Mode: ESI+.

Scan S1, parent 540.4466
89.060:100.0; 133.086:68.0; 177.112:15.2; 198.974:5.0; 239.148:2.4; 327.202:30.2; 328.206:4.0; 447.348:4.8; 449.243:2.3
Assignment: Tentatively CCCCCCCCCCCCCCOCCOCCOCCOCCOCCOCCOCCO or a related isomer (C28H58O8, [M+NH4]+). Likely class: Organooxygen compounds. Elutes at 7.7 min.
Possible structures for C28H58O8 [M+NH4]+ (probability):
  CCCCCCCCCCCCCCOCCOCCOCCOCCOCCOCCOCCO (0.61)
  other (0.39)
Peak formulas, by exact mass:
  327.202: C14H31O8+

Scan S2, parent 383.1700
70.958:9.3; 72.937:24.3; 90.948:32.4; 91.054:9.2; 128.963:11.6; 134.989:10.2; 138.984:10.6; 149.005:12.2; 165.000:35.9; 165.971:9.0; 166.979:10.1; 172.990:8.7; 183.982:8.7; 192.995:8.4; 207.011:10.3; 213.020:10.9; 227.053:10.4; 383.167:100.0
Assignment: Likely iron adduct ion: FeC13H33N3O6+. A better scan would help confirm this. Elutes at 7.7 min.

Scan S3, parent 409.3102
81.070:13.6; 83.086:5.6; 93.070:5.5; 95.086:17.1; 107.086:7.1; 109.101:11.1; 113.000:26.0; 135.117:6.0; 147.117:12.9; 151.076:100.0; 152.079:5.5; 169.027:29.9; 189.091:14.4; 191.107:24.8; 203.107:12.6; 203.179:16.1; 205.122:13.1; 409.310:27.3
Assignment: Ion formula C28H41O2+; adduct and structure open. Likely class: Prenol lipids. A better scan would help confirm this. Elutes at 7.8 min.
Possible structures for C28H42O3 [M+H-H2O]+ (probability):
  13'-Hydroxy-gamma-tocotrienol, CC(=CCCC(C)=CCCC(C)=CCCC1(C)CCc2cc(O)c(C)c(C)c2O1)CO (0.10)
  other (0.90)
Peak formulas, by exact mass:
  409.310: C28H41O2+ (precursor)
  205.122: C13H17O2+
  203.179: C15H23+
  203.107: C13H15O2+
  191.107: C12H15O2+
  189.091: C12H13O2+
  151.076: C9H11O2+
  147.117: C11H15+
  135.117: C10H15+
  109.101: C8H13+
  107.086: C8H11+
  95.086: C7H11+
  93.070: C7H9+
  83.086: C6H11+
  81.070: C6H9+

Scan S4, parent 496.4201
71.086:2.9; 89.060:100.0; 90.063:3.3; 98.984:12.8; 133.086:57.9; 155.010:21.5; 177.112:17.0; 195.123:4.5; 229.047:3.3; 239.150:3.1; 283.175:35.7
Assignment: Tentatively 3,6,9,12,15,18-Hexaoxadotriacontan-1-ol, CCCCCCCCCCCCCCOCCOCCOCCOCCOCCOCCO or a related isomer (C26H54O7, [M+NH4]+). Likely class: Organooxygen compounds. Elutes at 7.8 min.
Possible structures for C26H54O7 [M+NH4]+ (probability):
  3,6,9,12,15,18-Hexaoxadotriacontan-1-ol, CCCCCCCCCCCCCCOCCOCCOCCOCCOCCOCCO (0.53)
  CCCCCCCCCCCCCCC(O)COCCOCCOCCOCCOCCO (0.04)
  other (0.43)
Peak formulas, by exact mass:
  283.175: C12H27O7+
  195.123: C8H19O5+

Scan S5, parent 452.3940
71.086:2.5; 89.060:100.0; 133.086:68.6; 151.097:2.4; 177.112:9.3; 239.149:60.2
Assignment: [M+NH4]+ of C24H50O6; probably CCCCCCCCCCCCCCOCCOCCOCCOCCOCCO or a near isomer. Likely class: Organooxygen compounds. Elutes at 7.8 min.
Possible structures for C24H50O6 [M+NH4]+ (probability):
  CCCCCCCCCCCCCCOCCOCCOCCOCCOCCO (0.75)
  other (0.25)
Peak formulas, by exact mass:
  239.149: C10H23O6+

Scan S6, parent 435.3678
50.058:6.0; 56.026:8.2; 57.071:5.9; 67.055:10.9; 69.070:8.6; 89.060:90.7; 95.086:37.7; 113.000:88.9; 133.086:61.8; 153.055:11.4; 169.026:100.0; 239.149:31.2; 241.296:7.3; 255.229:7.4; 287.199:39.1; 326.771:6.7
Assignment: Ion formula C24H51O6+; adduct and structure open. Elutes at 7.8 min.

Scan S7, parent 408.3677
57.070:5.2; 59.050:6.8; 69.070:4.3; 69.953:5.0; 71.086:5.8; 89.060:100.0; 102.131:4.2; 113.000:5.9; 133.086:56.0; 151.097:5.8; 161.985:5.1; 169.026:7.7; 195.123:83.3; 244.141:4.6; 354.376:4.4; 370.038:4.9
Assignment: Tentatively 2-[2-[2-(2-tetradecoxyethoxy)ethoxy]ethoxy]ethanol, CCCCCCCCCCCCCCOCCOCCOCCOCCO or a related isomer (C22H46O5, [M+NH4]+). Likely class: Organooxygen compounds. Elutes at 7.8 min.
Possible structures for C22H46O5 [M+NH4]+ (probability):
  2-[2-[2-(2-tetradecoxyethoxy)ethoxy]ethoxy]ethanol, CCCCCCCCCCCCCCOCCOCCOCCOCCO (0.62)
  other (0.38)
Peak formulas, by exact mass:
  195.123: C8H19O5+
  151.097: C6H15O4+
  71.086: C5H11+
  69.070: C5H9+
  59.050: C3H7O+
  57.070: C4H9+

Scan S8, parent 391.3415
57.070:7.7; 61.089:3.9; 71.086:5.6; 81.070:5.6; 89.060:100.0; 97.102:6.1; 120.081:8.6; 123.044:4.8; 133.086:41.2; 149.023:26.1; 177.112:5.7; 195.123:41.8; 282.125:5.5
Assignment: Tentatively 2-[2-[2-(2-tetradecoxyethoxy)ethoxy]ethoxy]ethanol, CCCCCCCCCCCCCCOCCOCCOCCOCCO or a related isomer (C22H46O5, [M+H]+). Likely class: Organooxygen compounds. Elutes at 7.9 min.
Possible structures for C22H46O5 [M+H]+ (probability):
  2-[2-[2-(2-tetradecoxyethoxy)ethoxy]ethoxy]ethanol, CCCCCCCCCCCCCCOCCOCCOCCOCCO (0.70)
  other (0.30)
Peak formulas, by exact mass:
  195.123: C8H19O5+
  97.102: C7H13+
  81.070: C6H9+
  71.086: C5H11+
  57.070: C4H9+

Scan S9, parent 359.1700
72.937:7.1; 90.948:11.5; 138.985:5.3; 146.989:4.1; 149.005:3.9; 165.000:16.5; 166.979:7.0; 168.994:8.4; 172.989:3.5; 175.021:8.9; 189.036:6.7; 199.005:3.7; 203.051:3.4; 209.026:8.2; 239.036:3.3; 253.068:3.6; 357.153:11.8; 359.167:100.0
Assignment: Likely iron adduct ion: FeC17H35O2S+. Elutes at 7.9 min.

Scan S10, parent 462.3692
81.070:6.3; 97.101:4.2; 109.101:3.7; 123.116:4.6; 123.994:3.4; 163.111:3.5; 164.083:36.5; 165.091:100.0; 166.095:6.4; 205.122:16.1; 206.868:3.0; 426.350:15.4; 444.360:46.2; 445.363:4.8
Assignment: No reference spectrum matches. Candidate ion formulas, none certain: C27H48N3O3+ (83% of fragment height); C25H53NO4P+ (87% of fragment height). The first would be C27H47N3O3 as [M+H]+. Assuming C27H48N3O3+: fragments: 444.360 C27H46N3O2+, 426.350 C27H44N3O+, 205.122 C13H17O2+, 165.091 C10H13O2+, 123.116 C9H15+, 97.101 C7H13+, 81.070 C6H9+. Losses from the precursor: H2O to 444.360, 2 H2O to 426.350. Elutes at 7.9 min.

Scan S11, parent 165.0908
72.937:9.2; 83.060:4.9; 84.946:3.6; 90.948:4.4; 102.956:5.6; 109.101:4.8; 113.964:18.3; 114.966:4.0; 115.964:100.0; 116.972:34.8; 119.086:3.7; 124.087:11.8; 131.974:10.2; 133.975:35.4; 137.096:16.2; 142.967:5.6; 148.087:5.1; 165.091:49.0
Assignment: Tentative composition C10H13O2+. Possibly formed in the source. Much of the strong signal is not assigned to this ion. Elutes at 7.9 min.

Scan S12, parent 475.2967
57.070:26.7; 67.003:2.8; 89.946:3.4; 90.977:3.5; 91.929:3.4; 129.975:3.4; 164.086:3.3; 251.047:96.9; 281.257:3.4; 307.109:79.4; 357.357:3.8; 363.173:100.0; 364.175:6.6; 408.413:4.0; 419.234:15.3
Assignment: Tentatively bis(2,4-ditert-butylphenyl) hydrogen phosphate, CC(C)(C)c1ccc(OP(=O)(O)Oc2ccc(C(C)(C)C)cc2C(C)(C)C)c(C(C)(C)C)c1 (C28H43O4P, [M+H]+). Elutes at 7.9 min.
Possible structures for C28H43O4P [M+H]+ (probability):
  bis(2,4-ditert-butylphenyl) hydrogen phosphate, CC(C)(C)c1ccc(OP(=O)(O)Oc2ccc(C(C)(C)C)cc2C(C)(C)C)c(C(C)(C)C)c1 (0.58)
  other (0.42)
Peak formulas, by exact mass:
  419.234: C24H36O4P+ loss of C4H8
  363.173: C20H28O4P+
  307.109: C16H20O4P+
  251.047: C12H12O4P+
  57.070: C4H9+

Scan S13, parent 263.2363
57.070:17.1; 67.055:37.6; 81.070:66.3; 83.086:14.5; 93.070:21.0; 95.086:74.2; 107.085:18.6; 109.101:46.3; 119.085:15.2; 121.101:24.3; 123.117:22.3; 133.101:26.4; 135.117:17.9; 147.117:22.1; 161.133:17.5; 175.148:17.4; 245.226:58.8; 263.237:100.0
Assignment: Ion formula C18H31O+; adduct and structure open. Likely class: Fatty Acyls. Elutes at 7.9 min.
Peak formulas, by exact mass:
  263.237: C18H31O+ (precursor)
  245.226: C18H29+ loss of H2O
  175.148: C13H19+ loss of C5H12O
  161.133: C12H17+
  147.117: C11H15+
  135.117: C10H15+
  133.101: C10H13+
  123.117: C9H15+
  121.101: C9H13+
  119.085: C9H11+
  109.101: C8H13+
  107.085: C8H11+
  95.086: C7H11+
  93.070: C7H9+
  83.086: C6H11+
  81.070: C6H9+
  67.055: C5H7+
  57.070: C4H9+

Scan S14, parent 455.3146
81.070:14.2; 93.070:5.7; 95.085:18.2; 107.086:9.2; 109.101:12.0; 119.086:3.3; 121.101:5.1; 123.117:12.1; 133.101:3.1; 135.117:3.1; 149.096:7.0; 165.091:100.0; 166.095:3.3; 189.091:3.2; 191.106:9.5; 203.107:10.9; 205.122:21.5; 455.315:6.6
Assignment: Tentatively 13'-carboxy-alpha-tocotrienol, CC(=CCCC(C)=CCCC1(C)CCc2c(C)c(O)c(C)c(C)c2O1)CCC=C(C)C(=O)O or a related isomer (C29H42O4, [M+H]+). Likely class: Prenol lipids. Elutes at 7.9 min.
Possible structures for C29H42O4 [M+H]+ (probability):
  13'-carboxy-alpha-tocotrienol, CC(=CCCC(C)=CCCC1(C)CCc2c(C)c(O)c(C)c(C)c2O1)CCC=C(C)C(=O)O (0.36)
  CC(=CCCC1(C)CCc2cc(O)c(C)c(C)c2O1)CCC=C(C)CC(C)C=C(C)C(=O)O (0.07)
  other (0.57)
Peak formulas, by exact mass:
  455.315: C29H43O4+ (precursor)
  205.122: C13H17O2+
  203.107: C13H15O2+
  191.106: C12H15O2+
  165.091: C10H13O2+
  149.096: C10H13O+
  123.117: C9H15+
  121.101: C9H13+
  109.101: C8H13+
  107.086: C8H11+
  95.085: C7H11+
  93.070: C7H9+
  81.070: C6H9+

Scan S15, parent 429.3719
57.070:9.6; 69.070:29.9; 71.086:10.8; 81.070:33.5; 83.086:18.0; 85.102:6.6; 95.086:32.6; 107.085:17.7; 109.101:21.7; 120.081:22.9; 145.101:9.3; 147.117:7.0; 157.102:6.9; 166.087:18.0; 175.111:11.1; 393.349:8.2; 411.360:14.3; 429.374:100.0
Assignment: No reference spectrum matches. Candidate ion formulas, none certain: C29H49O2+ (75% of fragment height). Assuming C29H49O2+: peaks explained: 175.111 C12H15O+, 157.102 C12H13+, 147.117 C11H15+, 145.101 C11H13+, 109.101 C8H13+, 107.085 C8H11+, 95.086 C7H11+, 85.102 C6H13+, 83.086 C6H11+, 81.070 C6H9+, 71.086 C5H11+, 69.070 C5H9+, 57.070 C4H9+. Elutes at 7.9 min.

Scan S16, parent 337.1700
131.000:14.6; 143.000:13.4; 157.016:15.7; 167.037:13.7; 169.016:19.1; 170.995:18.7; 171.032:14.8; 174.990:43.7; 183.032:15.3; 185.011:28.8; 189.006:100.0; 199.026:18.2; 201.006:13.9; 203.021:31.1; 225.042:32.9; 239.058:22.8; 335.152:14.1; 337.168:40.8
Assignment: Likely nickel adduct ion: NiC15H35O2S+. Elutes at 7.9 min.

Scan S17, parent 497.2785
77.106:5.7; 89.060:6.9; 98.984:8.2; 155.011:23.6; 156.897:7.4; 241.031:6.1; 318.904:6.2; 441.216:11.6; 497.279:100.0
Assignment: Ion formula C28H43NaO4P+; adduct and structure open. Another ion of the same compound would help confirm this. Elutes at 7.9 min.

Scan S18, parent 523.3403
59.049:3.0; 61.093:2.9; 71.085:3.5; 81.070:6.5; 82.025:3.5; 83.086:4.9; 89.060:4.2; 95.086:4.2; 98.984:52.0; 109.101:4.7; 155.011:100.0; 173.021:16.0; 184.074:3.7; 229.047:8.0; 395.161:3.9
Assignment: Likely formula C26H51O8P ([M+H]+, ion C26H52O8P+). Likely class: Glycerophospholipids. Elutes at 7.9 min.
Peak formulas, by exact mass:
  229.047: C6H14O7P+
  173.021: C3H10O6P+
  155.011: C3H8O5P+
  109.101: C8H13+
  98.984: H4O4P+
  95.086: C7H11+
  89.060: C4H9O2+
  83.086: C6H11+
  81.070: C6H9+

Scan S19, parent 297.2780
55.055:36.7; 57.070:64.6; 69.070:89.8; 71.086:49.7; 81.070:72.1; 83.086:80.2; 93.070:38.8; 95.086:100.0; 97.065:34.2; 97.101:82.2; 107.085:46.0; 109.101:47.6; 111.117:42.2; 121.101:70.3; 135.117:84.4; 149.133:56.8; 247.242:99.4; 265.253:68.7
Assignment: A weak lead: FA 18:1 methyl ester, C19H36O2, [M+H]+. Elutes at 8.0 min.
Peak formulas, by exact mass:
  265.253: C18H33O+ loss of CH4O
  247.242: C18H31+ loss of CH6O2
  149.133: C11H17+
  135.117: C10H15+
  121.101: C9H13+
  111.117: C8H15+
  109.101: C8H13+
  107.085: C8H11+
  97.101: C7H13+
  97.065: C6H9O+
  95.086: C7H11+
  93.070: C7H9+
  83.086: C6H11+
  81.070: C6H9+
  71.086: C5H11+
  69.070: C5H9+
  57.070: C4H9+
  55.055: C4H7+

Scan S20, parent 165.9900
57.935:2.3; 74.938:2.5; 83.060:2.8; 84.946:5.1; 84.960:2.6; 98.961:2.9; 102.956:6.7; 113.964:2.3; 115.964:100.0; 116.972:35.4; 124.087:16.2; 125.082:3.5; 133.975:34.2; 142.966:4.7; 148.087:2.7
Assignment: Likely inorganic or metal-containing ion. Elutes at 8.0 min.

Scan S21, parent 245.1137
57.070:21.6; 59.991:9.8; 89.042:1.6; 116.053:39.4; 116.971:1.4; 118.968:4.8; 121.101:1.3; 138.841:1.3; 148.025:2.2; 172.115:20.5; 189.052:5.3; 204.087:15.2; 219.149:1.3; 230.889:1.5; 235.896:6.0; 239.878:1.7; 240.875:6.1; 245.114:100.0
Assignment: Tentative composition C11H21N2S2+. Elutes at 8.1 min.
Peak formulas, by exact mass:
  245.114: C11H21N2S2+ (precursor)
  204.087: C9H18NS2+ loss of C2H3N
  189.052: C7H13N2S2+ loss of C4H8
  172.115: C9H18NS+ loss of C2H3NS
  148.025: C5H10NS2+ loss of C6H11N
  116.053: C5H10NS+
  89.042: C4H9S+
  59.991: CH2NS+
  57.070: C4H9+

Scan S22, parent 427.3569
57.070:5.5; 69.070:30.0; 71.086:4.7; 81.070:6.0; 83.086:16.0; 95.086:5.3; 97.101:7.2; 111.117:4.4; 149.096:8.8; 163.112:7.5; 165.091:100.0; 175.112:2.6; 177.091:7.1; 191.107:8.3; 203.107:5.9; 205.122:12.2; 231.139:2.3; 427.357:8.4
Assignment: Likely formula C29H46O2 ([M+H]+, ion C29H47O2+). Likely class: Prenol lipids. Elutes at 8.1 min.
Possible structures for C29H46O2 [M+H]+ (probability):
  CC(C)=CCCC(C)=CCCC(C)CCCC1(C)CCc2c(C)c(O)c(C)c(C)c2O1 (0.49)
  other (0.51)
Peak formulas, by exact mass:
  427.357: C29H47O2+ (precursor)
  205.122: C13H17O2+
  203.107: C13H15O2+
  191.107: C12H15O2+
  177.091: C11H13O2+
  165.091: C10H13O2+
  163.112: C11H15O+
  149.096: C10H13O+
  111.117: C8H15+
  97.101: C7H13+
  95.086: C7H11+
  83.086: C6H11+
  81.070: C6H9+
  71.086: C5H11+
  69.070: C5H9+
  57.070: C4H9+

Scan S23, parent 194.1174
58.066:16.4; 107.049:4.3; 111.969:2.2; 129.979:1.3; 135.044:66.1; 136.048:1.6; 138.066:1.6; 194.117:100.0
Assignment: Tentatively (4-carboxyphenyl)methyl-trimethylazanium, C[N+](C)(C)Cc1ccc(C(=O)O)cc1 (C11H16NO2, [M]+). Elutes at 8.1 min.
Possible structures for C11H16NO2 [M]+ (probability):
  (4-carboxyphenyl)methyl-trimethylazanium, C[N+](C)(C)Cc1ccc(C(=O)O)cc1 (0.58)
  (3-carboxyphenyl)methyl-trimethylazanium, C[N+](C)(C)Cc1cccc(C(=O)O)c1 (0.06)
  other (0.36)
Peak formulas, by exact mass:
  194.117: C11H16NO2+ (precursor)
  135.044: C8H7O2+ loss of C3H9N
  107.049: C7H7O+ loss of C4H9NO
  58.066: C3H8N+

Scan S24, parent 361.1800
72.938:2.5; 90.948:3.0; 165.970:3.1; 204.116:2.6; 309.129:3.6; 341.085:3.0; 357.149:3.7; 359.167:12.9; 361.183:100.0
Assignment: Likely iron adduct ion: FeC18H31N3O+. A better scan would help confirm this. Elutes at 8.1 min.

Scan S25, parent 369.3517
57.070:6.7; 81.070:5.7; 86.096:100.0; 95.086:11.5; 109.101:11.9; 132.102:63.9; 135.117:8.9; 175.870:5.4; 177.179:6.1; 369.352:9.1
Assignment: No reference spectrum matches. No confident formula. Small ions: 135.117 C10H15+, 132.102 C6H14NO2+, 109.101 C8H13+, 95.086 C7H11+, 86.096 C5H12N+, 81.070 C6H9+, 57.070 C4H9+. Commonly read as 86.096 (leucine or isoleucine immonium), though other structures fit. Elutes at 8.2 min.

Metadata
Species: Mus musculus
Instrument: Q Exactive
Extract: methanol-water (1:1)
Method: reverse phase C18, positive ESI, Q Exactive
Dataset: ABX 3D Mouse Plates 1-16
